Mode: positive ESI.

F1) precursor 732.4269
- large (over 25%): 133.0886 216.1040 [C13H14NO2+] 161.1175 [C8H17O3+] 236.1498 [C10H22NO5+] 730.4913 89.0567 278.1895 231.1475 235.7858 596.4031 [C29H58NO11+] 219.1148 666.1863 449.2677 [C20H42NaO9+] 387.2336 683.3784 326.1806 [C13H28NO8+] 243.1745 101.0603 [C5H9O2+] 443.2753 177.1098 565.3960 [C29H57O10+] 581.8788 654.4018 729.9586 730.9117 331.1841 615.3867 103.0748 [C5H11O2+] 417.2302 [C17H37O11+] 388.1846 456.9519 574.3541 [C29H52NO10+] 242.1464 394.2009
-> Tentative composition C31H67NNaO16+. Another ion of the same compound would help confirm this. Confidence 0.61. Elutes at 335 s.

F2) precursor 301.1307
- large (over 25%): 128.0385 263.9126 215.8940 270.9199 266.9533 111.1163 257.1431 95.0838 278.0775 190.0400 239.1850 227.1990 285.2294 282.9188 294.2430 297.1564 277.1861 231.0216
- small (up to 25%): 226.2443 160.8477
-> Mass differences fit CO2 to 257.1431. Fragments with one fitting formula: 111.1163 C8H15+. Elutes at 376 s.

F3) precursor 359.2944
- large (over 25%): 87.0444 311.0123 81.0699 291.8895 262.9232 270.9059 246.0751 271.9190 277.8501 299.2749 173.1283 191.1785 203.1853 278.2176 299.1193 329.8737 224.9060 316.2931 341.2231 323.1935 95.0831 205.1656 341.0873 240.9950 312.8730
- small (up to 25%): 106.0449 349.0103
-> Mass differences fit C2H4O2 to 299.2749. Fragments with one fitting formula: 87.0444 C4H7O2+. Elutes at 409 s.

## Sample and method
Sample origin: Homo sapiens
MS platform: maXis
Study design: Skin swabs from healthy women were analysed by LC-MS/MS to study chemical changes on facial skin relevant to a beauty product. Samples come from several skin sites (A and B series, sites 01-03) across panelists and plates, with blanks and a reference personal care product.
Extract: ethanol-water 1:1
Clinical group: healthy
Method: C18 reverse phase, ESI positive, maXis
Material: facial skin swab
Project: Shiseido skin samples
